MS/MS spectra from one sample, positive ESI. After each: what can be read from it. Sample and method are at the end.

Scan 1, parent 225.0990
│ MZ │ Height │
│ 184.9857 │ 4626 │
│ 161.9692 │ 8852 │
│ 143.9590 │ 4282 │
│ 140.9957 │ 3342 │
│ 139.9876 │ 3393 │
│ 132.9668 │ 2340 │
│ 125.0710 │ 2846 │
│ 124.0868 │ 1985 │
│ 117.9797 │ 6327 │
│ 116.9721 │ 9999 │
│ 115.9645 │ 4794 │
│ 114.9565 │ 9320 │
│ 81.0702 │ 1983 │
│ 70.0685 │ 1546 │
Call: Reads as inorganic or metal-containing ion. A better scan would help confirm this. Estimated probability 0.78. Elutes at 9.7 min.

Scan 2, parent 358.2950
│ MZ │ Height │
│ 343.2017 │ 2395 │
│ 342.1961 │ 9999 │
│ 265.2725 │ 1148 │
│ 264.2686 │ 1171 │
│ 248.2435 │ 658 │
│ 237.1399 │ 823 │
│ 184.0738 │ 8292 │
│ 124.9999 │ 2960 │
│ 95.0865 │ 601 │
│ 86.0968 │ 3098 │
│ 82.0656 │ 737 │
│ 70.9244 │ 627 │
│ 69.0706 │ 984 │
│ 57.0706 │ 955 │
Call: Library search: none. No formula scored well. Fragments with one fitting formula: 95.0865 C7H11+, 86.0968 C5H12N+, 82.0656 C5H8N+, 69.0706 C5H9+, 57.0706 C4H9+. Elutes at 9.7 min.

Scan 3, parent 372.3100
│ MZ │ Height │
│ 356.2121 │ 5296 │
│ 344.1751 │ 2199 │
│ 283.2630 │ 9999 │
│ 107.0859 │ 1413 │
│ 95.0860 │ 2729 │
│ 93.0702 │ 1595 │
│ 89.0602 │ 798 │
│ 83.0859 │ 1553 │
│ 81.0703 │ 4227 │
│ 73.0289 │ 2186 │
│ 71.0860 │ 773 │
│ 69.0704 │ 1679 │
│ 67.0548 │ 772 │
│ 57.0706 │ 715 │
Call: Tentative composition C21H42NO4+. Estimated probability 0.63. Elutes at 9.7 min.
Assigned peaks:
283.2630 C18H35O2+ (loss of C3H7NO2)
107.0859 C8H11+
95.0860 C7H11+
93.0702 C7H9+
83.0859 C6H11+
81.0703 C6H9+
73.0289 C3H5O2+
71.0860 C5H11+
69.0704 C5H9+
67.0548 C5H7+
57.0706 C4H9+

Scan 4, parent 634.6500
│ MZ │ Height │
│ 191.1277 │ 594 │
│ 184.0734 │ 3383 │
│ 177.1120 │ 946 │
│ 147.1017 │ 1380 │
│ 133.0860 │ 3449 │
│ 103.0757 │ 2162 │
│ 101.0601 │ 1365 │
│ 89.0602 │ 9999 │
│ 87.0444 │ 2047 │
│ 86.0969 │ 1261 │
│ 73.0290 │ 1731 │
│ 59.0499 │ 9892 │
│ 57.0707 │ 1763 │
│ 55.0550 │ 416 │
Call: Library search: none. No formula scored well. Fragments with one fitting formula: 89.0602 C4H9O2+, 87.0444 C4H7O2+, 86.0969 C5H12N+, 73.0290 C3H5O2+, 59.0499 C3H7O+, 57.0707 C4H9+. Elutes at 9.6 min.

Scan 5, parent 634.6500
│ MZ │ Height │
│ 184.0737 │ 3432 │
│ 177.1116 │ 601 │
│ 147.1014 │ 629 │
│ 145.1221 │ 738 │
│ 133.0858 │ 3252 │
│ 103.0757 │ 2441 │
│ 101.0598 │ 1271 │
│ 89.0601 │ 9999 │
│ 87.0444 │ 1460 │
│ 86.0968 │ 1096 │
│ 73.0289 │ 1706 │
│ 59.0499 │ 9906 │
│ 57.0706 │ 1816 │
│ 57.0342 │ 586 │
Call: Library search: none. No formula scored well. Fragments with one fitting formula: 89.0601 C4H9O2+, 87.0444 C4H7O2+, 86.0968 C5H12N+, 73.0289 C3H5O2+, 59.0499 C3H7O+, 57.0706 C4H9+, 57.0342 C3H5O+. Elutes at 9.6 min.

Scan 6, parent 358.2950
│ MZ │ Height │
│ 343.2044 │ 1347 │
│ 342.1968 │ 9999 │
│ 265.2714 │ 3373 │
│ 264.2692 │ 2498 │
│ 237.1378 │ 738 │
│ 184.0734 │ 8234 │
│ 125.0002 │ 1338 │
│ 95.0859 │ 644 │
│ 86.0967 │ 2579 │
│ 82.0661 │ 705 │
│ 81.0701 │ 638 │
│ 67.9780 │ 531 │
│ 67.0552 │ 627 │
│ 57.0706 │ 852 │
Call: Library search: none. No formula scored well. Fragments with one fitting formula: 95.0859 C7H11+, 86.0967 C5H12N+, 82.0661 C5H8N+, 81.0701 C6H9+, 67.0552 C5H7+, 57.0706 C4H9+. Elutes at 9.6 min.

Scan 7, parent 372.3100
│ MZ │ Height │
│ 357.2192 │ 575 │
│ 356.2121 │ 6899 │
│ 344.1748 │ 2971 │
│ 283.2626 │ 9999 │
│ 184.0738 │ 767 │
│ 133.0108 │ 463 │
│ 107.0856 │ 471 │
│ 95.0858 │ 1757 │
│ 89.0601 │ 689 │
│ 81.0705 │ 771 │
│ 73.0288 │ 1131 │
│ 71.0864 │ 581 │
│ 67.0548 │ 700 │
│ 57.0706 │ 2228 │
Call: Tentative composition C21H42NO4+. A better scan would help confirm this. Estimated probability 0.70. Elutes at 9.6 min.
Assigned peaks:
283.2626 C18H35O2+ (loss of C3H7NO2)
107.0856 C8H11+
95.0858 C7H11+
81.0705 C6H9+
73.0288 C3H5O2+
71.0864 C5H11+
67.0548 C5H7+
57.0706 C4H9+

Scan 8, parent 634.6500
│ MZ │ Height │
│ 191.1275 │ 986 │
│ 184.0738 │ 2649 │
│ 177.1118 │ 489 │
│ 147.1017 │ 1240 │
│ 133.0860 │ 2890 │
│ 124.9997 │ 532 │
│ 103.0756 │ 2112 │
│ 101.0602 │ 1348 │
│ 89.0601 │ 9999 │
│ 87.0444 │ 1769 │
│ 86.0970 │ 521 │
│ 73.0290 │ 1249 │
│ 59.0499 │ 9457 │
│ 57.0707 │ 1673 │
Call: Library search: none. No formula scored well. Fragments with one fitting formula: 89.0601 C4H9O2+, 87.0444 C4H7O2+, 86.0970 C5H12N+, 73.0290 C3H5O2+, 59.0499 C3H7O+, 57.0707 C4H9+. Elutes at 9.6 min.

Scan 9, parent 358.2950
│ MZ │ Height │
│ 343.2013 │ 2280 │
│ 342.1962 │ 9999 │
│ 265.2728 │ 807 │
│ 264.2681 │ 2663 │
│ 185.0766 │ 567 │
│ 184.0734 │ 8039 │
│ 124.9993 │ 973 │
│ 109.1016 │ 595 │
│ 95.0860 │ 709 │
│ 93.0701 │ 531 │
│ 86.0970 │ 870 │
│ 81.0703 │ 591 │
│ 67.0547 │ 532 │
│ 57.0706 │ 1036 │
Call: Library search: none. No formula scored well. Fragments with one fitting formula: 109.1016 C8H13+, 95.0860 C7H11+, 93.0701 C7H9+, 86.0970 C5H12N+, 81.0703 C6H9+, 67.0547 C5H7+, 57.0706 C4H9+. Elutes at 9.7 min.

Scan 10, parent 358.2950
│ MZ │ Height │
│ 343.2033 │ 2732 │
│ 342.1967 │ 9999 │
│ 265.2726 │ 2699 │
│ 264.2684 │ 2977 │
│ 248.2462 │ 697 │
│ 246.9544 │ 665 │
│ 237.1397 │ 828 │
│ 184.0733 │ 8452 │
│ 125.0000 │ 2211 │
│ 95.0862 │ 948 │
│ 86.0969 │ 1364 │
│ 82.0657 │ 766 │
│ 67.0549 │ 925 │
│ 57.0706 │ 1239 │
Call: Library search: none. No formula scored well. Fragments with one fitting formula: 95.0862 C7H11+, 86.0969 C5H12N+, 82.0657 C5H8N+, 67.0549 C5H7+, 57.0706 C4H9+. Elutes at 9.6 min.

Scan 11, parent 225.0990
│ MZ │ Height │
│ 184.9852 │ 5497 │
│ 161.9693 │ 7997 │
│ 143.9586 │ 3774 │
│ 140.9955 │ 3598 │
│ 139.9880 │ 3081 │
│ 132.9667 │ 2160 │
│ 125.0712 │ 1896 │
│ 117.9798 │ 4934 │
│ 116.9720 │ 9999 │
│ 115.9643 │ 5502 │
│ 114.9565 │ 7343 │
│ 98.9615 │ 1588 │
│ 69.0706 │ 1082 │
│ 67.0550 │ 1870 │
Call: Reads as inorganic or metal-containing ion. A better scan would help confirm this. Estimated probability 0.78. Elutes at 9.6 min.

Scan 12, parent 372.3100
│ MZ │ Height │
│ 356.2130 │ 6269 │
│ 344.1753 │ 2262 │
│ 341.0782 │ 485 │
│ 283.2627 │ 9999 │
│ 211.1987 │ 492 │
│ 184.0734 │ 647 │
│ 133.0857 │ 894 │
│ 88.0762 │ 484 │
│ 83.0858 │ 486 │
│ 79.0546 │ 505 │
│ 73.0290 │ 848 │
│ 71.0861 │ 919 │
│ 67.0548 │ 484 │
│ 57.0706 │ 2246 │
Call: Tentative composition C21H42NO4+. A better scan would help confirm this. Estimated probability 0.69. Elutes at 9.6 min.
Assigned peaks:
283.2627 C18H35O2+ (loss of C3H7NO2)
88.0762 C4H10NO+
83.0858 C6H11+
79.0546 C6H7+
73.0290 C3H5O2+
71.0861 C5H11+
67.0548 C5H7+
57.0706 C4H9+

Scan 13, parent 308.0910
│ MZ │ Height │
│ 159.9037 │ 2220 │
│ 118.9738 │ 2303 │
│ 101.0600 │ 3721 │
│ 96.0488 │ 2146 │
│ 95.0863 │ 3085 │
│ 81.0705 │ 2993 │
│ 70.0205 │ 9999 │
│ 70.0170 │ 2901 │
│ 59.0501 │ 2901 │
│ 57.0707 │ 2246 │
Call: Tentative composition C18H14NO4+. A better scan would help confirm this. Elutes at 9.6 min.

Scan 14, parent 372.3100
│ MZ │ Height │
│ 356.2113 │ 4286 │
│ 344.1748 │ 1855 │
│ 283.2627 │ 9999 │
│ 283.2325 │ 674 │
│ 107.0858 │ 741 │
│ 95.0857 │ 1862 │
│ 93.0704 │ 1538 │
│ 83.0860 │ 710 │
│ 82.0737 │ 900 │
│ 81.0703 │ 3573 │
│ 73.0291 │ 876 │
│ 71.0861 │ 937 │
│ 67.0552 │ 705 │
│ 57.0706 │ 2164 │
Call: Tentative composition C21H42NO4+. Estimated probability 0.63. Elutes at 9.7 min.
Assigned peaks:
283.2627 C18H35O2+ (loss of C3H7NO2)
107.0858 C8H11+
95.0857 C7H11+
93.0704 C7H9+
83.0860 C6H11+
81.0703 C6H9+
73.0291 C3H5O2+
71.0861 C5H11+
67.0552 C5H7+
57.0706 C4H9+

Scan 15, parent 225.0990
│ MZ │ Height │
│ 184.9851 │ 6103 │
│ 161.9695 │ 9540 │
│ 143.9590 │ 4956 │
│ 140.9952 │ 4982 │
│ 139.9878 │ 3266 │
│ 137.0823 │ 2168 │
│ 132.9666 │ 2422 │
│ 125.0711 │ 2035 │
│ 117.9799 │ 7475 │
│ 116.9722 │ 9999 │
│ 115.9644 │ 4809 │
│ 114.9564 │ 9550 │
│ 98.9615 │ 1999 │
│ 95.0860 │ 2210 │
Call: Reads as inorganic or metal-containing ion. A better scan would help confirm this. Estimated probability 0.78. Elutes at 9.6 min.

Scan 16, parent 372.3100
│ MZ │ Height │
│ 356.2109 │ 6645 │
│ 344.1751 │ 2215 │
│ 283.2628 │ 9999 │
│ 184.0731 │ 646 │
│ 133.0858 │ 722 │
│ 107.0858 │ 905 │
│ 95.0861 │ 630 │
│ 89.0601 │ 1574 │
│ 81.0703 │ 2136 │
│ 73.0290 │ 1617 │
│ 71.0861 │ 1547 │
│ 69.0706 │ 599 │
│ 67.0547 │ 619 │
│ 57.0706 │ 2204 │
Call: Tentative composition C21H42NO4+. A better scan would help confirm this. Estimated probability 0.70. Elutes at 9.7 min.
Assigned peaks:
283.2628 C18H35O2+ (loss of C3H7NO2)
107.0858 C8H11+
95.0861 C7H11+
81.0703 C6H9+
73.0290 C3H5O2+
71.0861 C5H11+
69.0706 C5H9+
67.0547 C5H7+
57.0706 C4H9+

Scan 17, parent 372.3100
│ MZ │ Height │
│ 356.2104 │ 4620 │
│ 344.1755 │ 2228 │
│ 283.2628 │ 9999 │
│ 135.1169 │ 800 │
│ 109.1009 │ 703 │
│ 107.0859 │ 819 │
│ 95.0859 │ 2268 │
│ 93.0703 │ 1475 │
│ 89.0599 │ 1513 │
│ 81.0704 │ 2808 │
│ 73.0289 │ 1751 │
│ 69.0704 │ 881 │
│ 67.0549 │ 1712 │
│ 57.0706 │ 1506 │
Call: Tentative composition C21H42NO4+. Estimated probability 0.63. Elutes at 9.6 min.
Assigned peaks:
283.2628 C18H35O2+ (loss of C3H7NO2)
135.1169 C10H15+
109.1009 C8H13+
107.0859 C8H11+
95.0859 C7H11+
93.0703 C7H9+
81.0704 C6H9+
73.0289 C3H5O2+
69.0704 C5H9+
67.0549 C5H7+
57.0706 C4H9+

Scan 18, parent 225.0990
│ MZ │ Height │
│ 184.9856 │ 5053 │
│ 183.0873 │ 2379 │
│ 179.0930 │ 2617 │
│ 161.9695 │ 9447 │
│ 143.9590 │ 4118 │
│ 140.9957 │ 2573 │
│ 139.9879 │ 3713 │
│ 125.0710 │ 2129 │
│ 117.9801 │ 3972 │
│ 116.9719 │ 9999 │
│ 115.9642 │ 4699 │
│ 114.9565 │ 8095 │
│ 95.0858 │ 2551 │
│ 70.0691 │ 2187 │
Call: Reads as inorganic or metal-containing ion. A better scan would help confirm this. Estimated probability 0.78. Elutes at 9.6 min.

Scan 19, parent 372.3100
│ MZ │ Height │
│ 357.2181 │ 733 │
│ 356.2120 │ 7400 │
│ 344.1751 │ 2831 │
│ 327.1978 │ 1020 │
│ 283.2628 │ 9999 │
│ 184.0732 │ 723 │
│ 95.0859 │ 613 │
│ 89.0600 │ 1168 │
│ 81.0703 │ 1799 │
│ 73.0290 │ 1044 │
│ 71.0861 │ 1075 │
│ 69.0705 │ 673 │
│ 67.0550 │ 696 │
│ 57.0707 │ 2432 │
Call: Tentative composition C21H42NO4+. A better scan would help confirm this. Estimated probability 0.70. Elutes at 9.6 min.
Assigned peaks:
283.2628 C18H35O2+ (loss of C3H7NO2)
95.0859 C7H11+
81.0703 C6H9+
73.0290 C3H5O2+
71.0861 C5H11+
69.0705 C5H9+
67.0550 C5H7+
57.0707 C4H9+

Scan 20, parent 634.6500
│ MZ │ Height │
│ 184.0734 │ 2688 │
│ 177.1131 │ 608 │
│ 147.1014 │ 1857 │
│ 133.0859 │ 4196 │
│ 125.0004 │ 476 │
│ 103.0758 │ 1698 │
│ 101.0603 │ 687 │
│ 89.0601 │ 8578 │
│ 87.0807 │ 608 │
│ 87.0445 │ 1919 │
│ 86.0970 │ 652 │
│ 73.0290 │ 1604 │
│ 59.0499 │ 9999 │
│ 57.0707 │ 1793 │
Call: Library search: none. No formula scored well. Fragments with one fitting formula: 89.0601 C4H9O2+, 87.0445 C4H7O2+, 86.0970 C5H12N+, 73.0290 C3H5O2+, 59.0499 C3H7O+, 57.0707 C4H9+. Elutes at 9.7 min.

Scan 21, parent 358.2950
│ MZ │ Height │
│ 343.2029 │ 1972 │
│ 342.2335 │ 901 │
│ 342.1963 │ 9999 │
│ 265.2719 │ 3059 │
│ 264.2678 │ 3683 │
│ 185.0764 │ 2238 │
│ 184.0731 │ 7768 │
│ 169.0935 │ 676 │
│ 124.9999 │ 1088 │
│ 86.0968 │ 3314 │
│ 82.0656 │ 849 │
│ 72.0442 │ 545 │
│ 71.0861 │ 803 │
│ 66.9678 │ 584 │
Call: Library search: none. No formula scored well. Fragments with one fitting formula: 86.0968 C5H12N+, 82.0656 C5H8N+, 72.0442 C3H6NO+, 71.0861 C5H11+. Elutes at 9.6 min.

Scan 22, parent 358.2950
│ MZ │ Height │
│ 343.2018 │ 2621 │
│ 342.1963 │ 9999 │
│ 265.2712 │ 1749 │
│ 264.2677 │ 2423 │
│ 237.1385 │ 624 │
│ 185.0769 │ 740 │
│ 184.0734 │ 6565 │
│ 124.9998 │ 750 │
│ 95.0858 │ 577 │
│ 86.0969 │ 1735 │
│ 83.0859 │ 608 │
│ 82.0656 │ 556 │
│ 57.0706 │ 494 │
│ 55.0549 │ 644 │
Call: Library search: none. No formula scored well. Fragments with one fitting formula: 95.0858 C7H11+, 86.0969 C5H12N+, 83.0859 C6H11+, 82.0656 C5H8N+, 55.0549 C4H7+. Elutes at 9.7 min.

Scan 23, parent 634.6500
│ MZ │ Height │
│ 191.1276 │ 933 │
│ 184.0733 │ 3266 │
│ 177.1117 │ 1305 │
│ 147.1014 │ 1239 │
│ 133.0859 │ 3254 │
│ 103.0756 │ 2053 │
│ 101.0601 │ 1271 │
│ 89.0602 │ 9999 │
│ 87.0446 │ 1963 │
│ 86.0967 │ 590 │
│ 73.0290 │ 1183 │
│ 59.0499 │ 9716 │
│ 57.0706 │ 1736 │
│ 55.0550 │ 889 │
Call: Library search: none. No formula scored well. Fragments with one fitting formula: 89.0602 C4H9O2+, 87.0446 C4H7O2+, 86.0967 C5H12N+, 73.0290 C3H5O2+, 59.0499 C3H7O+, 57.0706 C4H9+, 55.0550 C4H7+. Elutes at 9.6 min.

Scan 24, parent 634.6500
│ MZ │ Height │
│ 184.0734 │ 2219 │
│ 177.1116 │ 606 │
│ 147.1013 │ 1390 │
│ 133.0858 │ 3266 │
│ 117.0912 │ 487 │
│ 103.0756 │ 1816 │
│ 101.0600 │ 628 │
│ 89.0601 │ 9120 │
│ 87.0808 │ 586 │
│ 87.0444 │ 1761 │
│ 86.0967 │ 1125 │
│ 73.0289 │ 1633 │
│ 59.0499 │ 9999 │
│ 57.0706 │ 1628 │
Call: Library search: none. No formula scored well. Fragments with one fitting formula: 89.0601 C4H9O2+, 87.0444 C4H7O2+, 86.0967 C5H12N+, 73.0289 C3H5O2+, 59.0499 C3H7O+, 57.0706 C4H9+. Elutes at 9.7 min.

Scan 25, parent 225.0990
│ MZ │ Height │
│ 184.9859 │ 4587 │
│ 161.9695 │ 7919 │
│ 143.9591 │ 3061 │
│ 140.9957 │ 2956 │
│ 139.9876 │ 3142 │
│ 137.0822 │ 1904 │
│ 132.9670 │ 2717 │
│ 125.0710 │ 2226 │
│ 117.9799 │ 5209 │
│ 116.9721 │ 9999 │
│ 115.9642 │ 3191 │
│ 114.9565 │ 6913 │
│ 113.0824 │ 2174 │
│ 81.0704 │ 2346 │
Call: Reads as inorganic or metal-containing ion. A better scan would help confirm this. Estimated probability 0.78. Elutes at 9.7 min.

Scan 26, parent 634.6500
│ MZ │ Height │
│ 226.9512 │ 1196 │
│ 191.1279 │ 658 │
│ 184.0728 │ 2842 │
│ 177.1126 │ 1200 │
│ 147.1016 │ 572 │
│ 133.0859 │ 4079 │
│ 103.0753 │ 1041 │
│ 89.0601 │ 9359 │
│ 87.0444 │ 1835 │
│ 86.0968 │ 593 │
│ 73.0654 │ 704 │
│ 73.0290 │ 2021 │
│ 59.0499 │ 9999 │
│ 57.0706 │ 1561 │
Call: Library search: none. No formula scored well. Fragments with one fitting formula: 89.0601 C4H9O2+, 87.0444 C4H7O2+, 86.0968 C5H12N+, 73.0290 C3H5O2+, 59.0499 C3H7O+, 57.0706 C4H9+. Elutes at 9.7 min.

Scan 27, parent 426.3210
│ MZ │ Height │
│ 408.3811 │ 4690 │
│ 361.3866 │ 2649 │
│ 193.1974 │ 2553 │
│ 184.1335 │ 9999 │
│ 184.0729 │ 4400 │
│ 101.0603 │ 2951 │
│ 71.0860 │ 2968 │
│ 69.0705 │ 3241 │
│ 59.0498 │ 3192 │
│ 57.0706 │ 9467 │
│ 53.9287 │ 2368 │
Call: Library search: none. No formula scored well. Fragments with one fitting formula: 71.0860 C5H11+, 69.0705 C5H9+, 59.0498 C3H7O+, 57.0706 C4H9+. Elutes at 9.6 min.

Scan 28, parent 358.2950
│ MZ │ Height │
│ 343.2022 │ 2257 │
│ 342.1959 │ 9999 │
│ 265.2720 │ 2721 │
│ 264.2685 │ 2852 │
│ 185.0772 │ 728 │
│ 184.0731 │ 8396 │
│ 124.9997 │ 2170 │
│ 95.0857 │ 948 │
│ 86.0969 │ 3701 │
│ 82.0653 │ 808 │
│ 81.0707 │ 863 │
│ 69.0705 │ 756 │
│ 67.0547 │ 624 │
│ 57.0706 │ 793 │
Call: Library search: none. No formula scored well. Fragments with one fitting formula: 95.0857 C7H11+, 86.0969 C5H12N+, 82.0653 C5H8N+, 81.0707 C6H9+, 69.0705 C5H9+, 67.0547 C5H7+, 57.0706 C4H9+. Elutes at 9.6 min.

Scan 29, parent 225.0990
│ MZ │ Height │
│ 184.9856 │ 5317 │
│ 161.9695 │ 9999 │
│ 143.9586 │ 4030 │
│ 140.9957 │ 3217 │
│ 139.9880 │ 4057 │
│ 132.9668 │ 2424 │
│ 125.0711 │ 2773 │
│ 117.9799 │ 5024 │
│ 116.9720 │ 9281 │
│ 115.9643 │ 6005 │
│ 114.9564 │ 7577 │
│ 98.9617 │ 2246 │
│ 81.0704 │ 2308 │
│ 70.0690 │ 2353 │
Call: Reads as inorganic or metal-containing ion. A better scan would help confirm this. Estimated probability 0.78. Elutes at 9.6 min.

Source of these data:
Species: Papio
MS platform: Q Exactive
Preparation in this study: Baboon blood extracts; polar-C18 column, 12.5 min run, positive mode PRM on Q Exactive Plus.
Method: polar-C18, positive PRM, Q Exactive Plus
Material: blood
Project: Massive UTEP BB Pos PRM 04192019
